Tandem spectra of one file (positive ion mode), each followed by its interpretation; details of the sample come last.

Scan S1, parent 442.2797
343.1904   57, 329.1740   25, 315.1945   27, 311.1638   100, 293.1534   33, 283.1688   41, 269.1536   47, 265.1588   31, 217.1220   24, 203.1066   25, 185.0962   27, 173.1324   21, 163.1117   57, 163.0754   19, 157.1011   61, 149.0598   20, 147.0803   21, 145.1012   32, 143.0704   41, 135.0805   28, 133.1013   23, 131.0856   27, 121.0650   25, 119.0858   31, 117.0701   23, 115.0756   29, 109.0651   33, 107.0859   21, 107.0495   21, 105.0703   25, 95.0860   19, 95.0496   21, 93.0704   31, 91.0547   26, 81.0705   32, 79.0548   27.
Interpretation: Ion C23H40NO7+, likely [M+NH4]+ of C23H36O7; structure open. (p = 0.76). Eluted at 8.9 min.
Peak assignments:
- m/z 79.0548 C6H7+
- m/z 81.0705 C6H9+
- m/z 91.0547 C7H7+
- m/z 93.0704 C7H9+
- m/z 95.0496 C6H7O+
- m/z 95.0860 C7H11+
- m/z 105.0703 C8H9+
- m/z 107.0495 C7H7O+
- m/z 107.0859 C8H11+
- m/z 109.0651 C7H9O+
- m/z 115.0756 C6H11O2+
- m/z 117.0701 C9H9+
- m/z 119.0858 C9H11+
- m/z 121.0650 C8H9O+
- m/z 131.0856 C10H11+
- m/z 133.1013 C10H13+
- m/z 135.0805 C9H11O+
- m/z 143.0704 C7H11O3+
- m/z 145.1012 C11H13+
- m/z 147.0803 C10H11O+
- m/z 149.0598 C9H9O2+
- m/z 157.1011 C12H13+
- m/z 163.0754 C10H11O2+
- m/z 163.1117 C11H15O+
- m/z 173.1324 C13H17+
- m/z 185.0962 C13H13O+
- m/z 203.1066 C13H15O2+
- m/z 217.1220 C14H17O2+
- m/z 311.1638 C20H23O3+
- m/z 329.1740 C20H25O4+
- m/z 343.1904 C21H27O4+

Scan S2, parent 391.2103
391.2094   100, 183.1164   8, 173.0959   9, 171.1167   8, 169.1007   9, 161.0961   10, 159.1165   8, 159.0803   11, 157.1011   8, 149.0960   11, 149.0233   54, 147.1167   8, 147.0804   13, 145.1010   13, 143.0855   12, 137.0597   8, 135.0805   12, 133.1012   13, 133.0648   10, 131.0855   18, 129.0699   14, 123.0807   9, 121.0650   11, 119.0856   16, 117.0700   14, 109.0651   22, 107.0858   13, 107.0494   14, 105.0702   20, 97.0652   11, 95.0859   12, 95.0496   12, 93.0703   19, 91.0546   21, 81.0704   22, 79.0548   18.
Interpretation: Candidate ion formulas, none certain: C22H31O6+ (score 0.53, explains 100%). If C22H31O6+: peaks explained: 183.1164 C14H15+, 173.0959 C12H13O+, 171.1167 C13H15+, 169.1007 C13H13+, 161.0961 C11H13O+, 159.1165 C12H15+, 159.0803 C11H11O+, 157.1011 C12H13+, 149.0960 C10H13O+, 149.0233 C8H5O3+, 147.1167 C11H15+, 147.0804 C10H11O+, 145.1010 C11H13+, 143.0855 C11H11+, 137.0597 C8H9O2+, 135.0805 C9H11O+, 133.1012 C10H13+, 133.0648 C9H9O+, 131.0855 C10H11+, 129.0699 C10H9+, 123.0807 C8H11O+, 121.0650 C8H9O+, 119.0856 C9H11+, 117.0700 C9H9+, 109.0651 C7H9O+, 107.0858 C8H11+, 107.0494 C7H7O+, 105.0702 C8H9+, 97.0652 C6H9O+, 95.0859 C7H11+, 95.0496 C6H7O+, 93.0703 C7H9+, 91.0546 C7H7+, 81.0704 C6H9+, 79.0548 C6H7+. Eluted at 8.6 min.

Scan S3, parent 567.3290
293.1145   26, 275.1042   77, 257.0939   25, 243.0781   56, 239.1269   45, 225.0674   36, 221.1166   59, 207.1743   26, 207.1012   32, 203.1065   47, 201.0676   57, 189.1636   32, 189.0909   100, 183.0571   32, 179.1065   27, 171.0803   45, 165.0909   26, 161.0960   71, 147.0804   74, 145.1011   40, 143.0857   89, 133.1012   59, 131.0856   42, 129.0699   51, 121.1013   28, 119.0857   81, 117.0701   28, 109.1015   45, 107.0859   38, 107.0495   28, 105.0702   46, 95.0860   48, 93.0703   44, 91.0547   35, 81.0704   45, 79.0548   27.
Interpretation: Low-mass fragments fit 145.1011 C11H13+, 143.0857 C11H11+, 133.1012 C10H13+, 131.0856 C10H11+, 129.0699 C10H9+, 121.1013 C9H13+, 119.0857 C9H11+, 117.0701 C9H9+, 109.1015 C8H13+, 107.0859 C8H11+, 107.0495 C7H7O+, 105.0702 C8H9+, 95.0860 C7H11+, 93.0703 C7H9+, 91.0547 C7H7+, 81.0704 C6H9+, 79.0548 C6H7+. Possible markers: 91.0547 (benzyl or tropylium). Eluted at 8.8 min.

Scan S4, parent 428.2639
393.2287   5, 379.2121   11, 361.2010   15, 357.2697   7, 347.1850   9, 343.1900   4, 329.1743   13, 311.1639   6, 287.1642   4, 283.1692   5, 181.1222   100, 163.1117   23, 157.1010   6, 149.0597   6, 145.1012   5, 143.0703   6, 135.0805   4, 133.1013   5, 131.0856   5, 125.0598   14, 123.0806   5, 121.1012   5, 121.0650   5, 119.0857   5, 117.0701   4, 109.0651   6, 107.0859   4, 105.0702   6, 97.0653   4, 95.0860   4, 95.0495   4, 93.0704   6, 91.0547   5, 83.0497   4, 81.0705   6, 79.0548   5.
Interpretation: Ion C22H38NO7+, likely [M+NH4]+ of C22H34O7; structure open. (p = 0.85). Eluted at 8.7 min.
Peak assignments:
- m/z 79.0548 C6H7+
- m/z 81.0705 C6H9+
- m/z 91.0547 C7H7+
- m/z 93.0704 C7H9+
- m/z 95.0495 C6H7O+
- m/z 95.0860 C7H11+
- m/z 97.0653 C6H9O+
- m/z 105.0702 C8H9+
- m/z 107.0859 C8H11+
- m/z 109.0651 C7H9O+
- m/z 119.0857 C9H11+
- m/z 121.0650 C8H9O+
- m/z 121.1012 C9H13+
- m/z 123.0806 C8H11O+
- m/z 125.0598 C7H9O2+
- m/z 131.0856 C10H11+
- m/z 133.1013 C10H13+
- m/z 135.0805 C9H11O+
- m/z 143.0703 C7H11O3+
- m/z 145.1012 C11H13+
- m/z 149.0597 C9H9O2+
- m/z 157.1010 C12H13+
- m/z 163.1117 C11H15O+
- m/z 181.1222 C11H17O2+
- m/z 283.1692 C19H23O2+
- m/z 311.1639 C20H23O3+
- m/z 329.1743 C20H25O4+
- m/z 343.1900 C21H27O4+
- m/z 347.1850 C20H27O5+
- m/z 361.2010 C21H29O5+
- m/z 379.2121 C21H31O6+
- m/z 393.2287 C22H33O6+

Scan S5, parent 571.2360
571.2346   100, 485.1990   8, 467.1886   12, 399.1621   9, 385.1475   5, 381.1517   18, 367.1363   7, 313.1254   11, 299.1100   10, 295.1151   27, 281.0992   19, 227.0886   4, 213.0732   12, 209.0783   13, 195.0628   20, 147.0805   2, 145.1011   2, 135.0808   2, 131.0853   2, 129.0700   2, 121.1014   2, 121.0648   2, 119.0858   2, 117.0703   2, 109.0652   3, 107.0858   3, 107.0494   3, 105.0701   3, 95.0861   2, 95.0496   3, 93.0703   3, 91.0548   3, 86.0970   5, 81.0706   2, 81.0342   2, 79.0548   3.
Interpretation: Low-mass fragments fit 145.1011 C11H13+, 135.0808 C9H11O+, 131.0853 C10H11+, 129.0700 C10H9+, 121.1014 C9H13+, 121.0648 C8H9O+, 119.0858 C9H11+, 117.0703 C9H9+, 109.0652 C7H9O+, 107.0858 C8H11+, 107.0494 C7H7O+, 105.0701 C8H9+, 95.0861 C7H11+, 95.0496 C6H7O+, 93.0703 C7H9+, 91.0548 C7H7+, 86.0970 C5H12N+. Possible markers: 86.0970 (leucine or isoleucine immonium). Eluted at 8.5 min.

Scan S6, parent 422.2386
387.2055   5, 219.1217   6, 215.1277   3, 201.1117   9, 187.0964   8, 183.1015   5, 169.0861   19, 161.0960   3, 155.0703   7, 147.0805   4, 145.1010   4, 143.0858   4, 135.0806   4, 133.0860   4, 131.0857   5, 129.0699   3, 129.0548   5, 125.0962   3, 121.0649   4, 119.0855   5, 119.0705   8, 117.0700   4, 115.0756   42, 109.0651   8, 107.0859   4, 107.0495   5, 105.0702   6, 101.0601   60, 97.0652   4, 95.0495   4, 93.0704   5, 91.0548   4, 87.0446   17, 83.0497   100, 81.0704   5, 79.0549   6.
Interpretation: Candidate ion formulas, none certain: C19H36NO9+ (score 0.62, explains 90%); C20H40NO4S2+ (score 0.35, explains 90%). The first would be C19H32O9 as [M+NH4]+. If C19H36NO9+: fragments: 201.1117 C10H17O4+, 187.0964 C9H15O4+, 183.1015 C10H15O3+, 169.0861 C9H13O3+, 155.0703 C8H11O3+, 135.0806 C9H11O+, 133.0860 C6H13O3+, 131.0857 C10H11+, 129.0548 C6H9O3+, 121.0649 C8H9O+, 119.0855 C9H11+, 119.0705 C5H11O3+, 117.0700 C9H9+, 115.0756 C6H11O2+, 109.0651 C7H9O+, 107.0859 C8H11+, 107.0495 C7H7O+, 105.0702 C8H9+, 101.0601 C5H9O2+, 95.0495 C6H7O+, 93.0704 C7H9+, 91.0548 C7H7+, 87.0446 C4H7O2+, 83.0497 C5H7O+, 81.0704 C6H9+, 79.0549 C6H7+. Eluted at 8.8 min.

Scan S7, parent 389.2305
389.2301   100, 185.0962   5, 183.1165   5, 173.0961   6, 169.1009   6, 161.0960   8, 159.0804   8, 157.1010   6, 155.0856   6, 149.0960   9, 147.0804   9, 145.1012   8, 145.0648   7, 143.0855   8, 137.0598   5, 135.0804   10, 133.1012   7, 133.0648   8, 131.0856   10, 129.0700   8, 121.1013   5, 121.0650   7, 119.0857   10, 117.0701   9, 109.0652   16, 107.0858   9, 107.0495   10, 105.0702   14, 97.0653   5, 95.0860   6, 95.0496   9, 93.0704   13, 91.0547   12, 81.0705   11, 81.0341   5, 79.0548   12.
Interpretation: Ion C21H34NaO5+, likely [M+Na]+ of C21H34O5; structure open. This ion alone may not settle the call. (p = 0.76). Eluted at 9.0 min.
Peak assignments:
- m/z 79.0548 C6H7+
- m/z 81.0341 C5H5O+
- m/z 81.0705 C6H9+
- m/z 91.0547 C7H7+
- m/z 93.0704 C7H9+
- m/z 95.0496 C6H7O+
- m/z 95.0860 C7H11+
- m/z 97.0653 C6H9O+
- m/z 105.0702 C8H9+
- m/z 107.0495 C7H7O+
- m/z 107.0858 C8H11+
- m/z 109.0652 C7H9O+
- m/z 117.0701 C9H9+
- m/z 119.0857 C9H11+
- m/z 121.0650 C8H9O+
- m/z 121.1013 C9H13+
- m/z 129.0700 C10H9+
- m/z 131.0856 C10H11+
- m/z 133.0648 C9H9O+
- m/z 133.1012 C10H13+
- m/z 135.0804 C9H11O+
- m/z 137.0598 C8H9O2+
- m/z 143.0855 C11H11+
- m/z 145.0648 C10H9O+
- m/z 145.1012 C11H13+
- m/z 147.0804 C10H11O+
- m/z 149.0960 C10H13O+
- m/z 155.0856 C12H11+
- m/z 157.1010 C12H13+
- m/z 159.0804 C11H11O+
- m/z 161.0960 C11H13O+
- m/z 169.1009 C13H13+
- m/z 173.0961 C12H13O+
- m/z 183.1165 C14H15+
- m/z 185.0962 C13H13O+
- m/z 389.2301 C21H34NaO5+ precursor

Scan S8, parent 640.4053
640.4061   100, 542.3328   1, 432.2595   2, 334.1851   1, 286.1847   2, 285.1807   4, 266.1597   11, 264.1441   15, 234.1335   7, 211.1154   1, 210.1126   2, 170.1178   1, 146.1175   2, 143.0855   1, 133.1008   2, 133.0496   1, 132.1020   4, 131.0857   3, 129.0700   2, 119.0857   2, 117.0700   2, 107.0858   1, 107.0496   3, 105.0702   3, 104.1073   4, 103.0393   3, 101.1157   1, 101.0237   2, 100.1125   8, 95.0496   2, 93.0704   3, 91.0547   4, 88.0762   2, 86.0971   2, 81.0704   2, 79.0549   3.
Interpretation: Candidate ion formulas, none certain: C34H58NO10+ (score 0.65, explains 87%). If C34H58NO10+: peaks explained: 542.3328 C28H48NO9+, 432.2595 C21H38NO8+, 266.1597 C11H24NO6+, 264.1441 C11H22NO6+, 234.1335 C10H20NO5+, 210.1126 C11H16NO3+, 170.1178 C9H16NO2+, 143.0855 C11H11+, 133.1008 C10H13+, 133.0496 C5H9O4+, 131.0857 C10H11+, 129.0700 C10H9+, 119.0857 C9H11+, 117.0700 C9H9+, 107.0858 C8H11+, 107.0496 C7H7O+, 105.0702 C8H9+, 103.0393 C4H7O3+, 101.0237 C4H5O3+, 95.0496 C6H7O+, 93.0704 C7H9+, 91.0547 C7H7+, 81.0704 C6H9+, 79.0549 C6H7+. Eluted at 8.5 min.

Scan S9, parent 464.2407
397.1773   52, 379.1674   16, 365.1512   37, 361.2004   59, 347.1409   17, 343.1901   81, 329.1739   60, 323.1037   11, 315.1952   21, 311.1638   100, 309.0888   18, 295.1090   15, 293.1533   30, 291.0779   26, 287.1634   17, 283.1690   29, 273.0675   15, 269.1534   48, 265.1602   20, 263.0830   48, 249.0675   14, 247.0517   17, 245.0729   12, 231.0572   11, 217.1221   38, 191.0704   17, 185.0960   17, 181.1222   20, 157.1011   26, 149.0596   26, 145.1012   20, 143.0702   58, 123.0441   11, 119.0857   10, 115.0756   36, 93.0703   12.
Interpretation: Low-mass fragments fit 157.1011 C12H13+, 145.1012 C11H13+, 143.0702 C7H11O3+, 123.0441 C7H7O2+, 119.0857 C9H11+, 115.0756 C6H11O2+, 93.0703 C7H9+. Eluted at 8.7 min.

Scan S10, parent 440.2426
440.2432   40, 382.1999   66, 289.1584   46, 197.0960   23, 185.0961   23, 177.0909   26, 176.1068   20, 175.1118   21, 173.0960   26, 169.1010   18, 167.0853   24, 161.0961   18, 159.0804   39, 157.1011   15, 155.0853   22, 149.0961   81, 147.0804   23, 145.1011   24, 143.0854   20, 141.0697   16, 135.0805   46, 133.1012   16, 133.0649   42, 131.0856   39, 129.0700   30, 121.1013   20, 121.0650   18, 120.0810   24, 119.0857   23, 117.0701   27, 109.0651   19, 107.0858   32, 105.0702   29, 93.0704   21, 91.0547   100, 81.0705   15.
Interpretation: Tentative composition C26H34NO5+. (p = 0.65). Eluted at 9.0 min.
Peak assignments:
- m/z 81.0705 C6H9+
- m/z 91.0547 C7H7+
- m/z 93.0704 C7H9+
- m/z 105.0702 C8H9+
- m/z 107.0858 C8H11+
- m/z 109.0651 C7H9O+
- m/z 117.0701 C9H9+
- m/z 119.0857 C9H11+
- m/z 120.0810 C8H10N+
- m/z 121.0650 C8H9O+
- m/z 121.1013 C9H13+
- m/z 129.0700 C10H9+
- m/z 131.0856 C10H11+
- m/z 133.0649 C9H9O+
- m/z 133.1012 C10H13+
- m/z 135.0805 C9H11O+
- m/z 141.0697 C11H9+
- m/z 143.0854 C11H11+
- m/z 145.1011 C11H13+
- m/z 147.0804 C10H11O+
- m/z 149.0961 C10H13O+
- m/z 155.0853 C12H11+
- m/z 157.1011 C12H13+
- m/z 159.0804 C11H11O+
- m/z 161.0961 C11H13O+
- m/z 167.0853 C13H11+
- m/z 169.1010 C13H13+
- m/z 173.0960 C12H13O+
- m/z 175.1118 C12H15O+
- m/z 176.1068 C11H14NO+
- m/z 177.0909 C11H13O2+
- m/z 185.0961 C13H13O+
- m/z 197.0960 C14H13O+
- m/z 289.1584 C21H21O+
- m/z 440.2432 C26H34NO5+ precursor

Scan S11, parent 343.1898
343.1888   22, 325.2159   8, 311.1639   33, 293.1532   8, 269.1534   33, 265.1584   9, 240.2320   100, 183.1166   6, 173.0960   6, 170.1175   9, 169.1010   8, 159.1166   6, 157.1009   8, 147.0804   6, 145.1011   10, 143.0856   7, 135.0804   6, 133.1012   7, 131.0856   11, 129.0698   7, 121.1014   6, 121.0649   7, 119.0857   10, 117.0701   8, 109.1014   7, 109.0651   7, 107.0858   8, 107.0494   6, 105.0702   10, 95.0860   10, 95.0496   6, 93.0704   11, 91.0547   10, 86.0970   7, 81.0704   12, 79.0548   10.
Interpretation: Tentative composition C21H27O4+. (p = 0.59). Eluted at 8.7 min.
Peak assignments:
- m/z 79.0548 C6H7+
- m/z 81.0704 C6H9+
- m/z 91.0547 C7H7+
- m/z 93.0704 C7H9+
- m/z 95.0496 C6H7O+
- m/z 95.0860 C7H11+
- m/z 105.0702 C8H9+
- m/z 107.0494 C7H7O+
- m/z 107.0858 C8H11+
- m/z 109.0651 C7H9O+
- m/z 109.1014 C8H13+
- m/z 117.0701 C9H9+
- m/z 119.0857 C9H11+
- m/z 121.0649 C8H9O+
- m/z 121.1014 C9H13+
- m/z 129.0698 C10H9+
- m/z 131.0856 C10H11+
- m/z 133.1012 C10H13+
- m/z 135.0804 C9H11O+
- m/z 143.0856 C11H11+
- m/z 145.1011 C11H13+
- m/z 147.0804 C10H11O+
- m/z 157.1009 C12H13+
- m/z 159.1166 C12H15+
- m/z 169.1010 C13H13+
- m/z 173.0960 C12H13O+
- m/z 183.1166 C14H15+
- m/z 265.1584 C19H21O+
- m/z 269.1534 C18H21O2+
- m/z 293.1532 C20H21O2+
- m/z 311.1639 C20H23O3+
- m/z 343.1888 C21H27O4+ precursor

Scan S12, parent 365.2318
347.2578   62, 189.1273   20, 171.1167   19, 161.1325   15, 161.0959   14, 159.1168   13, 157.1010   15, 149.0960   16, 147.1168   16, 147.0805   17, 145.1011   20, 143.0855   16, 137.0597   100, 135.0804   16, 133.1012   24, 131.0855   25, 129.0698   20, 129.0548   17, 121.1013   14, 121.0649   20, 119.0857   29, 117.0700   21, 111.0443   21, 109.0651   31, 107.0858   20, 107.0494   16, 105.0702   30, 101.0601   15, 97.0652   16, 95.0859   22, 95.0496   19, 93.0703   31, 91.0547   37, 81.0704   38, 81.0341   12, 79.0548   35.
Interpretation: Ion C21H33O5+, likely [M+H]+ of C21H32O5; structure open. (p = 0.90). Eluted at 8.6 min.
Peak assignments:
- m/z 79.0548 C6H7+
- m/z 81.0341 C5H5O+
- m/z 81.0704 C6H9+
- m/z 91.0547 C7H7+
- m/z 93.0703 C7H9+
- m/z 95.0496 C6H7O+
- m/z 95.0859 C7H11+
- m/z 97.0652 C6H9O+
- m/z 101.0601 C5H9O2+
- m/z 105.0702 C8H9+
- m/z 107.0494 C7H7O+
- m/z 107.0858 C8H11+
- m/z 109.0651 C7H9O+
- m/z 111.0443 C6H7O2+
- m/z 117.0700 C9H9+
- m/z 119.0857 C9H11+
- m/z 121.0649 C8H9O+
- m/z 121.1013 C9H13+
- m/z 129.0548 C6H9O3+
- m/z 129.0698 C10H9+
- m/z 131.0855 C10H11+
- m/z 133.1012 C10H13+
- m/z 135.0804 C9H11O+
- m/z 137.0597 C8H9O2+
- m/z 143.0855 C11H11+
- m/z 145.1011 C11H13+
- m/z 147.0805 C10H11O+
- m/z 147.1168 C11H15+
- m/z 149.0960 C10H13O+
- m/z 157.1010 C12H13+
- m/z 159.1168 C12H15+
- m/z 161.0959 C11H13O+
- m/z 161.1325 C12H17+
- m/z 171.1167 C13H15+
- m/z 189.1273 C13H17O+

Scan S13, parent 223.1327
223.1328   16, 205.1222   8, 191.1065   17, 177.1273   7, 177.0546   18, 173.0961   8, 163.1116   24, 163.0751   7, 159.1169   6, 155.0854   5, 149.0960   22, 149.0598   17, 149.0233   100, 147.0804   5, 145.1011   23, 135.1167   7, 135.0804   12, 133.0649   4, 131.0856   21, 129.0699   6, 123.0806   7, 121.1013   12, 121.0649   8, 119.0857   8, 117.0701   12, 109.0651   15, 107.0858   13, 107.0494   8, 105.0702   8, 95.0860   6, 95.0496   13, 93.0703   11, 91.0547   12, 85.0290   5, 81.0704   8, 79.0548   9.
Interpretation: The ion is C13H19O3+. Possibly formed in the source. (p = 1.00). Eluted at 8.9 min.
Peak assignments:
- m/z 79.0548 C6H7+
- m/z 81.0704 C6H9+
- m/z 85.0290 C4H5O2+
- m/z 91.0547 C7H7+
- m/z 93.0703 C7H9+
- m/z 95.0496 C6H7O+
- m/z 95.0860 C7H11+
- m/z 105.0702 C8H9+
- m/z 107.0494 C7H7O+
- m/z 107.0858 C8H11+
- m/z 109.0651 C7H9O+
- m/z 117.0701 C9H9+
- m/z 119.0857 C9H11+
- m/z 121.0649 C8H9O+
- m/z 121.1013 C9H13+
- m/z 123.0806 C8H11O+
- m/z 129.0699 C10H9+
- m/z 131.0856 C10H11+
- m/z 133.0649 C9H9O+
- m/z 135.0804 C9H11O+
- m/z 135.1167 C10H15+
- m/z 145.1011 C11H13+
- m/z 147.0804 C10H11O+
- m/z 149.0598 C9H9O2+
- m/z 149.0960 C10H13O+
- m/z 155.0854 C12H11+
- m/z 159.1169 C12H15+
- m/z 163.0751 C10H11O2+
- m/z 163.1116 C11H15O+
- m/z 173.0961 C12H13O+
- m/z 177.1273 C12H17O+
- m/z 191.1065 C12H15O2+
- m/z 205.1222 C13H17O2+
- m/z 223.1328 C13H19O3+ precursor

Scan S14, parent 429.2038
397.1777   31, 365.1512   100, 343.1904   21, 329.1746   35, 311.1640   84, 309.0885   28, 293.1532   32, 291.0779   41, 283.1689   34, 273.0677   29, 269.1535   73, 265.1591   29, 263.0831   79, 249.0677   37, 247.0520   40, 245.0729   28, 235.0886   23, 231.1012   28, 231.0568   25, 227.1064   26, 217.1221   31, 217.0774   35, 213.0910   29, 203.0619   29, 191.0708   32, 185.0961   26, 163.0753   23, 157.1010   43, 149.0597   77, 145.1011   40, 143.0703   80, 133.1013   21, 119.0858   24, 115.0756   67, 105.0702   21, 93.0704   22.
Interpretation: Probably not a sample metabolite as such: calcium adduct ion, CaC16H38N2O6Cl+. (p = 0.68). Eluted at 8.6 min.

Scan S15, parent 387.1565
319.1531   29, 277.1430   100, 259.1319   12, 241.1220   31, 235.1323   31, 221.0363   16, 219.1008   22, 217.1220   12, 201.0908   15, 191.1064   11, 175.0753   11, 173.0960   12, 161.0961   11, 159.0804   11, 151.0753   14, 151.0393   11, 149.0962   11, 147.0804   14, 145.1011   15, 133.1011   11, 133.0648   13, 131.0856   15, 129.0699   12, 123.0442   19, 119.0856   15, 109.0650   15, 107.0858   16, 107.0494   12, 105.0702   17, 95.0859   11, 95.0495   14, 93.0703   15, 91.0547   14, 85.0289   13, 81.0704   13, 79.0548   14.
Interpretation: Low-mass fragments fit 149.0962 C10H13O+, 145.1011 C11H13+, 133.1011 C10H13+, 131.0856 C10H11+, 129.0699 C10H9+, 123.0442 C7H7O2+, 119.0856 C9H11+, 109.0650 C7H9O+, 107.0858 C8H11+, 107.0494 C7H7O+, 105.0702 C8H9+, 95.0859 C7H11+, 95.0495 C6H7O+, 93.0703 C7H9+, 91.0547 C7H7+, 85.0289 C4H5O2+, 81.0704 C6H9+, 79.0548 C6H7+. Eluted at 8.6 min.

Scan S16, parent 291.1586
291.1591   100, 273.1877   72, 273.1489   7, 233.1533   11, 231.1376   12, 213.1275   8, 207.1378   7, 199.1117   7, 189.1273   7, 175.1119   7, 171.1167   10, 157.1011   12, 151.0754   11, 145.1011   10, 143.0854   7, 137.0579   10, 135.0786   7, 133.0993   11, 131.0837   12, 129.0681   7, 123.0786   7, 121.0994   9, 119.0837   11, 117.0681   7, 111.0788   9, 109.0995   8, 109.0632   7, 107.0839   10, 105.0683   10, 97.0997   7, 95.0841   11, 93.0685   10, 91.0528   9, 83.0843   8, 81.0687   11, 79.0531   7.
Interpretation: The ion is C17H23O4+. This scan alone may not settle the call. Eluted at 8.8 min.

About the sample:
Source given for the study: environmental samples
MS platform: Q Exactive
Preparation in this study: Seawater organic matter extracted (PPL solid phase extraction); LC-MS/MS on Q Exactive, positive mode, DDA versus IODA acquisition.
Method: IODA acquisition, positive mode
Material: seawater dissolved organic matter
Dataset: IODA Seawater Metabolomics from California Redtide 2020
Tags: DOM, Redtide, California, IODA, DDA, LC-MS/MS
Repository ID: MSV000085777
